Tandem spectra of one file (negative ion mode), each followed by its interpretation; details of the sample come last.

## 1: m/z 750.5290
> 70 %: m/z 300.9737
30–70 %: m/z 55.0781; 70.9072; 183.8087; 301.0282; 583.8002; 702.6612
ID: The ion is C39H77NO10P-. Much of the strong signal is not assigned to this ion. Observed at 699 s. Collision energy 40.

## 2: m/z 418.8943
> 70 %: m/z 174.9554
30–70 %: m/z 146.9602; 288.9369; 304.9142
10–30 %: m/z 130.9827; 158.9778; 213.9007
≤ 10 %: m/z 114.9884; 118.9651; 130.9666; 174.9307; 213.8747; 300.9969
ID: Likely inorganic or metal-containing ion. (p = 0.80). Observed at 699 s. Collision energy 40.

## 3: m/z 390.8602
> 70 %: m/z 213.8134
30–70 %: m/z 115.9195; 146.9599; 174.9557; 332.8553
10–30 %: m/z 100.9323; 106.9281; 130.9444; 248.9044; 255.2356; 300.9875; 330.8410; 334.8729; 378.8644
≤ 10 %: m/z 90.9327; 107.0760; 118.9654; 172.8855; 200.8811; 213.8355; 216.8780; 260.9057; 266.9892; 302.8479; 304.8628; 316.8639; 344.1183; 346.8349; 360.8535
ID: Likely inorganic or metal-containing ion. (p = 0.80) The spectrum may be mixed. Observed at 700 s. Collision energy 40.

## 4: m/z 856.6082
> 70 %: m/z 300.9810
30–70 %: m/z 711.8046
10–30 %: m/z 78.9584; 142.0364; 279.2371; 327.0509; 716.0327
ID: Tentative composition C47H87NO10P-. Observed at 699 s. Collision energy 40.

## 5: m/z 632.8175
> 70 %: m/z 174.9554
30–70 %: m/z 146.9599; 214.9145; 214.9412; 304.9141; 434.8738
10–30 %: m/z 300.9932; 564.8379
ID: Likely inorganic or metal-containing ion. (p = 0.80). Observed at 700 s. Collision energy 40.

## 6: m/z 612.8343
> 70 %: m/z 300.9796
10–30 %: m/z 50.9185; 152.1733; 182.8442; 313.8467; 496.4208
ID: Likely inorganic or metal-containing ion. (p = 0.65). Observed at 697 s. Collision energy 40.

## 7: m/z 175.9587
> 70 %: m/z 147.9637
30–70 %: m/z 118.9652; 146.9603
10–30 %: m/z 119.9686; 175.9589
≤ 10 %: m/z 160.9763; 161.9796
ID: Likely inorganic or metal-containing ion. (p = 0.80). Observed at 700 s. Collision energy 40.

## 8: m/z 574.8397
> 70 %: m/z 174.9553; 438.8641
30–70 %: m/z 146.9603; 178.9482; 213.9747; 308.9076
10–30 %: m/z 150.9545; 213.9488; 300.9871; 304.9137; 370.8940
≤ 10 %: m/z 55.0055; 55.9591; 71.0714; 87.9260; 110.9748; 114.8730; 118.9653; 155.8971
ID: Likely inorganic or metal-containing ion. (p = 0.80). Observed at 700 s. Collision energy 40.

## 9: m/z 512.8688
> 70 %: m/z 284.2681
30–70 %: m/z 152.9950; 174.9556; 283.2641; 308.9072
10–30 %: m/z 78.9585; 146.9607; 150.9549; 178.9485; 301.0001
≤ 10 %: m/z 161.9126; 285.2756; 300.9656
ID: Likely inorganic or metal-containing ion. (p = 0.80) The spectrum may be mixed. Observed at 698 s. Collision energy 40.

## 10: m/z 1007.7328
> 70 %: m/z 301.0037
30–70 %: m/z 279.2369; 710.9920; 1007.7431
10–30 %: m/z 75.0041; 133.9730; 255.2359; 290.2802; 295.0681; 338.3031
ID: Ion C58H104O11P-, likely [M-H]- of C58H105O11P; structure open. Much of the strong signal is not assigned to this ion. Observed at 699 s. Collision energy 40.

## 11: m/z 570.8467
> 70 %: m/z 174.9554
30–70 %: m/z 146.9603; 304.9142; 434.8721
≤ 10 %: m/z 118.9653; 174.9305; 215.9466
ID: Likely inorganic or metal-containing ion. (p = 0.80). Observed at 697 s. Collision energy 40.

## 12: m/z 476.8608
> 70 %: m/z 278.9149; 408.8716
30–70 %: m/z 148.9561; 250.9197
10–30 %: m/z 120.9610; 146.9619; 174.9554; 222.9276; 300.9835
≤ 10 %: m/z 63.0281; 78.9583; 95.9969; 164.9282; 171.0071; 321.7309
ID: Likely inorganic or metal-containing ion. (p = 0.80). Observed at 700 s. Collision energy 40.

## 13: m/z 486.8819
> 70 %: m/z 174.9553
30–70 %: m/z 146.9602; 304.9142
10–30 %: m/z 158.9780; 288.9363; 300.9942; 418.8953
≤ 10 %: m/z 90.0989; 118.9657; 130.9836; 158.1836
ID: Likely inorganic or metal-containing ion. (p = 0.80). Observed at 699 s. Collision energy 40.

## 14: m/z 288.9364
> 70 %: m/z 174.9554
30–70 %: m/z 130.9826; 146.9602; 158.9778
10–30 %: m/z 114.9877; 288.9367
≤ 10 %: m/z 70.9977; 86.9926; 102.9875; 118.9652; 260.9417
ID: Likely inorganic or metal-containing ion. (p = 0.80). Observed at 700 s. Collision energy 40.

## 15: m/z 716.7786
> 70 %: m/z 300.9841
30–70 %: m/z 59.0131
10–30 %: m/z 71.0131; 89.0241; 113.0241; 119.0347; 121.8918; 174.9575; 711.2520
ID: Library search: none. No formula scored well. The spectrum may be mixed. Observed at 698 s. Collision energy 40.

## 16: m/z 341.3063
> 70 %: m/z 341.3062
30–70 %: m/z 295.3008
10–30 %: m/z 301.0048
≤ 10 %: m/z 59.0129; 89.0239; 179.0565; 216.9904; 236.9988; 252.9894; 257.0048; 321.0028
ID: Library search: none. No formula scored well. Observed at 698 s. Collision energy 40.

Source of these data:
Organism or sample type: Triticum aestivum
Acquired on: Thermo Q Exactive HF-X Orbitrap
Preparation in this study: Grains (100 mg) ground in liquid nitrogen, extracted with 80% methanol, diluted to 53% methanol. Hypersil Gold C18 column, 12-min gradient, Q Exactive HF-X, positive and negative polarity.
Extract: 80% methanol
Strain: Zhoumai 22
Material: grain
Method: negative polarity, C18
This injection: chromatography: Reversed phase; Thermo Hypersil GOLD C18 (100 x 2.1mm, 1.9um)
Title: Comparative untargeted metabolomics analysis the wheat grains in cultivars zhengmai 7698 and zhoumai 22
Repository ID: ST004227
